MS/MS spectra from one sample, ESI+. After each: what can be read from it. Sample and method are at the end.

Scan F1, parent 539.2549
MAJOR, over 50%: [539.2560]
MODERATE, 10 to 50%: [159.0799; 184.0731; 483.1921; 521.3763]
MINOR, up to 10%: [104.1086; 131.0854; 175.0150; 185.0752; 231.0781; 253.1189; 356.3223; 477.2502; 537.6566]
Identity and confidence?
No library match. No formula scored well. Neutral losses: C4H8 to 483.1921. By mass alone: 104.1086 C5H14NO+. Observed at 3.0 min.

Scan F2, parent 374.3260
MAJOR, over 50%: [265.2531 [C18H33O+]; 339.2900 [C21H39O3+ (H2O + NH3 lost)]; 357.3009 [C21H41O4+ (NH3 lost)]]
MODERATE, 10 to 50%: [81.0697 [C6H9+]; 121.1008 [C9H13+]; 135.1173 [C10H15+]; 149.1353; 165.1651 [C12H21+]; 247.2429 [C18H31+]; 283.2612 [C18H35O2+ (C3H9NO2 lost)]; 374.3304 [C21H44NO4+ precursor]]
MINOR, up to 10%: [97.1015 [C7H13+]; 163.1504; 247.2568]
Identity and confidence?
Likely the lipid MG 18:1 (C21H40O4, [M+NH4]+). (p = 0.90). Observed at 3.0 min.

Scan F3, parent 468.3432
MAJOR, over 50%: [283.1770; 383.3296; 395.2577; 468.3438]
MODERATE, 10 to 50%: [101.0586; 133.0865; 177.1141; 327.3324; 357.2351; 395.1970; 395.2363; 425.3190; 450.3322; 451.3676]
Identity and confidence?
Ion formula C23H51NO6P+; adduct and structure open. A better scan would help confirm this. Observed at 3.0 min.

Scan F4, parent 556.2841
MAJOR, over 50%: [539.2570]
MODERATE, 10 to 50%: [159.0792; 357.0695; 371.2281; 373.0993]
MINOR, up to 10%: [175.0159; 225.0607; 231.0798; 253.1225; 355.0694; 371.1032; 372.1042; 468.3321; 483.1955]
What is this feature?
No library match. Formula candidates: C30H42N3O5S+, score 0.12. Neutral losses: NH3 to 539.2570. Observed at 3.0 min.

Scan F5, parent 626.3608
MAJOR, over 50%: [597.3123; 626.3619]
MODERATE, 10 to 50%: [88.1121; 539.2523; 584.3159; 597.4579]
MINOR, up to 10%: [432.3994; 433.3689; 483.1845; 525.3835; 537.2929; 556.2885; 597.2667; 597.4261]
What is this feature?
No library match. No formula scored well. Neutral losses: C3H6 to 584.3159. By mass alone: 88.1121 C5H14N+. Observed at 3.0 min.

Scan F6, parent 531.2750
MAJOR, over 50%: [119.0861 [C9H11+]; 531.2747 [C33H39O6+ precursor]]
MODERATE, 10 to 50%: [133.0648 [C9H9O+]; 263.1284 [C15H19O4+]]
MINOR, up to 10%: [307.1187 [C16H19O6+]; 397.2020 [C24H29O5+]; 411.1783 [C24H27O6+]; 496.3367]
Best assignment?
Tentative composition C33H39O6+. This ion alone may not settle the call. (p = 0.88). Observed at 3.0 min.

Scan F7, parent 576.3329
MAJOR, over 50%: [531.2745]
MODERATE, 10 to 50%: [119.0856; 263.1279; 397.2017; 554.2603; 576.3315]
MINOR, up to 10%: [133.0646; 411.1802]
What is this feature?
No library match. Formula candidates: C35H46NO6+, score 0.10; C28H51NO9P+, score 0.08. Neutral losses: C2H7N to 531.2745. By mass alone: 119.0856 C9H11+. Observed at 3.1 min.

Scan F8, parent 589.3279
MAJOR, over 50%: [531.2721 [C33H39O6+ (C2H6N2 lost)]; 589.3269 [C35H45N2O6+ precursor]]
MODERATE, 10 to 50%: [59.0623; 263.1287 [C15H19O4+]; 397.2002 [C24H29O5+]; 576.3306]
MINOR, up to 10%: [411.1805 [C24H27O6+]]
What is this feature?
Tentative composition C35H45N2O6+. This ion alone may not settle the call. (p = 0.88). Observed at 3.1 min.

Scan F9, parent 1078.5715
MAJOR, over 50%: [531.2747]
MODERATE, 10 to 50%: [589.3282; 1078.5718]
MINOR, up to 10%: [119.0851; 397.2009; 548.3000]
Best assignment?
Tentative composition C66H80NO12+. This ion alone may not settle the call. Some main peaks are unassigned, so the spectrum may be mixed. Observed at 3.1 min.

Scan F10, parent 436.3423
MAJOR, over 50%: [284.2935 [C18H38NO+]]
MODERATE, 10 to 50%: [149.0231 [C8H5O3+]]
MINOR, up to 10%: [279.1590 [C16H23O4+]]
Which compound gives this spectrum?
Tentative composition C26H46NO4+. (p = 0.54). Observed at 3.1 min.

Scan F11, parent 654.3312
MAJOR, over 50%: [637.3046 [C33H51O8P2+ (NH3 lost)]]
MODERATE, 10 to 50%: [581.2432 [C29H43O8P2+ (C4H11N lost)]; 630.3962; 654.3347 [C33H54NO8P2+ precursor]]
MINOR, up to 10%: [393.0876 [C15H23O8P2+]; 525.1796 [C25H35O8P2+]; 531.2740; 618.3740]
Annotation?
[M+NH4]+ of C33H50O8P2; best candidate, uncertain: CC(C)(C)c1ccc(OP2(=O)OCC3(CO2)COP(=O)(Oc2ccc(C(C)(C)C)cc2C(C)(C)C)OC3)c(C(C)(C)C)c1. (p = 0.60). Observed at 3.1 min.
Structure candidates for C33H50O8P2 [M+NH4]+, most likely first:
- CC(C)(C)c1ccc(OP2(=O)OCC3(CO2)COP(=O)(Oc2ccc(C(C)(C)C)cc2C(C)(C)C)OC3)c(C(C)(C)C)c1: 0.60
- none of these: 0.40

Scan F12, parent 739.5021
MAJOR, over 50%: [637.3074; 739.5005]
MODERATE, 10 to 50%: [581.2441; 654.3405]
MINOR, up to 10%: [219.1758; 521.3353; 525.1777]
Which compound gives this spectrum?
Tentative composition C41H71O11+. A better scan would help confirm this. Some main peaks are unassigned, so the spectrum may be mixed. Observed at 3.1 min.

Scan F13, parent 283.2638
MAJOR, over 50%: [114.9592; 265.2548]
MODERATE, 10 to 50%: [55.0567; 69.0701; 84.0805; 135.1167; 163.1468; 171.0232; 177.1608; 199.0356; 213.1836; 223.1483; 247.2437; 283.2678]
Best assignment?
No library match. No formula scored well. Neutral losses: 2 H2O to 247.2437. By mass alone: 69.0701 C5H9+. Observed at 3.1 min.

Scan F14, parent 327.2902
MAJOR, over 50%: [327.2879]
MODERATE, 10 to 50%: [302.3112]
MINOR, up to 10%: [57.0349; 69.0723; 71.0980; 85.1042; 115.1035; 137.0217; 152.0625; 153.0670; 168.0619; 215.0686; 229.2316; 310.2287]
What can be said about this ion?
Tentative composition C20H39O3+. A better scan would help confirm this. Observed at 3.2 min.

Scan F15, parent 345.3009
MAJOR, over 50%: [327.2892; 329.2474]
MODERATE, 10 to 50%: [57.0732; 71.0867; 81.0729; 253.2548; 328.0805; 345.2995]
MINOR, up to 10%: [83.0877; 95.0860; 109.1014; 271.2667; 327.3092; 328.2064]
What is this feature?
Tentative composition C20H41O4+. A better scan would help confirm this. Observed at 3.2 min.

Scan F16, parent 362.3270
MAJOR, over 50%: [327.2905 [C20H39O3+ (H2O + NH3 lost)]; 351.3096]
MODERATE, 10 to 50%: [253.2523 [C17H33O+]; 345.3011 [C20H41O4+ (NH3 lost)]]
MINOR, up to 10%: [57.0718; 71.0863 [C5H11+]; 95.0863 [C7H11+]; 271.2640 [C17H35O2+ (C3H9NO2 lost)]; 362.3292 [C20H44NO4+ precursor]]
Which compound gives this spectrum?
Likely the lipid MG 17:0 (C20H40O4, [M+NH4]+). (p = 0.81). Observed at 3.2 min.

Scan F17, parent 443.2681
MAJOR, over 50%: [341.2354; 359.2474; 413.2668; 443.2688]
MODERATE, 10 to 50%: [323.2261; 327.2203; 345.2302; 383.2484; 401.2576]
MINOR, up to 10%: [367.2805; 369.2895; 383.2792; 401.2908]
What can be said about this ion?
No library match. Formula candidates: C24H35N4O4+, score 0.14. Neutral losses: C2H2O to 401.2576, C2H4O2 to 383.2484. Observed at 3.2 min.

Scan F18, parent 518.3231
MAJOR, over 50%: [459.2453 [C21H41NaO7P+ (C3H9N lost)]; 496.3405; 518.3184 [C24H50NNaO7P+ precursor]]
MODERATE, 10 to 50%: [184.0736; 279.1696; 391.2785; 458.2392]
MINOR, up to 10%: [104.1080 [C5H14NO+]; 146.9798; 149.0187; 283.1741; 313.2768; 421.3586; 478.3203]
Which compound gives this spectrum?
Ion formula C24H50NNaO7P+; adduct and structure open. Likely class: Glycerophospholipids. (p = 0.99). Observed at 3.2 min.

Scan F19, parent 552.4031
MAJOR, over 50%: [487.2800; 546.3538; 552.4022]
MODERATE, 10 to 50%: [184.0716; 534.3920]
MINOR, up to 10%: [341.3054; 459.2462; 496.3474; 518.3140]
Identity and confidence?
Ion formula C28H59NO7P+; adduct and structure open. Some main peaks are unassigned, so the spectrum may be mixed. Observed at 3.2 min.

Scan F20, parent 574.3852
MAJOR, over 50%: [546.3531 [C26H54NNaO7P+ (C2H4 lost)]; 552.4029; 574.3828 [C28H58NNaO7P+ precursor]]
MODERATE, 10 to 50%: [184.0732; 487.2779 [C23H45NaO7P+ (C5H13N lost)]; 515.3093 [C25H49NaO7P+ (C3H9N lost)]]
MINOR, up to 10%: [369.3356 [C23H45O3+]; 534.3842; 557.4473]
Annotation?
Ion formula C28H58NNaO7P+; adduct and structure open. Likely class: Glycerophospholipids. (p = 0.98). Observed at 3.2 min.

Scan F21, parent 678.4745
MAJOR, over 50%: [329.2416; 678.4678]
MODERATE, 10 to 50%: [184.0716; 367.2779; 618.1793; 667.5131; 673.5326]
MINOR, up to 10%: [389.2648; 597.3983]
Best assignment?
Tentative composition C35H69NO9P+. A better scan would help confirm this. (p = 0.75). Observed at 3.2 min.

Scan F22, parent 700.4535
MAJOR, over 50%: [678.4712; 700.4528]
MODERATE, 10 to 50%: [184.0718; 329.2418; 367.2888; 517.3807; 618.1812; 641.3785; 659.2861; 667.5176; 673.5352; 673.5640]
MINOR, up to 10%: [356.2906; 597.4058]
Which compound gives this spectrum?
Tentative composition C35H68NNaO9P+. A better scan would help confirm this. Some main peaks are unassigned, so the spectrum may be mixed. Observed at 3.2 min.

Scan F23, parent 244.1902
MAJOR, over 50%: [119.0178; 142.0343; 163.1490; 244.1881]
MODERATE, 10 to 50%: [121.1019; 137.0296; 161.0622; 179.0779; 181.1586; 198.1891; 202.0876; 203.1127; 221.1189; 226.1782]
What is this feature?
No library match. No formula scored well. Neutral losses: H2O to 226.1782. Observed at 3.4 min.

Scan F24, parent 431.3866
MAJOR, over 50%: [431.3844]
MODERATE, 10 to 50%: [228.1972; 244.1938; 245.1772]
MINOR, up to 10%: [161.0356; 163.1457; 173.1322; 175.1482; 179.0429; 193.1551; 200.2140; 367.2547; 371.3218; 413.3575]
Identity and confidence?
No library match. Formula candidates: C24H51N2O4+, score 0.17. Observed at 3.4 min.

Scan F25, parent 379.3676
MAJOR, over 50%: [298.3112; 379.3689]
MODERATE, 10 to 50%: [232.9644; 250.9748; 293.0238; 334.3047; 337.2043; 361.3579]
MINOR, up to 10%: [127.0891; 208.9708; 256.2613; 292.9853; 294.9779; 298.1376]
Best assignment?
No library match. Formula candidates: C24H47N2O+, score 0.85. The first would be C24H46N2O as [M+H]+. If C24H47N2O+: assigned ions: 361.3579 C24H45N2+, 298.3112 C19H40NO+, 256.2613 C16H34NO+. Neutral losses: H2O to 361.3579. Observed at 3.4 min.

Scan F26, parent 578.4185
MAJOR, over 50%: [413.2660 [C19H42O7P+]; 578.4175 [C30H61NO7P+ precursor]]
MODERATE, 10 to 50%: [184.0730 [C5H15NO4P+]]
MINOR, up to 10%: [104.1078 [C5H14NO+]; 301.1440; 560.4056 [C30H59NO6P+ (H2O lost)]]
What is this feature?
Likely the lipid PC O-22:1 (C30H60NO7P, [M+H]+). (p = 0.73). Observed at 3.5 min.

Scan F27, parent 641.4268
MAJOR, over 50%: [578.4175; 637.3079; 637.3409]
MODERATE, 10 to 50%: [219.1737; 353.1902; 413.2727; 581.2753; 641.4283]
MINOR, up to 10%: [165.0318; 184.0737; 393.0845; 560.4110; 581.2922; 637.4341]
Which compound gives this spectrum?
Tentative composition C32H63N2NaO7P+. This ion alone may not settle the call. Some main peaks are unassigned, so the spectrum may be mixed. Observed at 3.5 min.

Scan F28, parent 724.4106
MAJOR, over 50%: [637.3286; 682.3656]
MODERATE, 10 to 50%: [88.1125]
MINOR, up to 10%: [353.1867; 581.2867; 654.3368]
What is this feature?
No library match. No formula scored well. Neutral losses: C3H6 to 682.3656. By mass alone: 88.1125 C5H14N+. Observed at 3.5 min.

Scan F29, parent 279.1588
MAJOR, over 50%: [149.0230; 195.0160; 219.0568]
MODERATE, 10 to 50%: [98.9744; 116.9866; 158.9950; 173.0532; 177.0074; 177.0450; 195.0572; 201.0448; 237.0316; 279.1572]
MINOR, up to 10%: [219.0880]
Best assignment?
Ion formula C16H23O4+; adduct and structure open. May be an in-source fragment. Observed at 3.5 min.

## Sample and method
Species: Mus musculus
Treatment: maternal control diet plus BPA
Time: 10 months
Material: plasma
Study: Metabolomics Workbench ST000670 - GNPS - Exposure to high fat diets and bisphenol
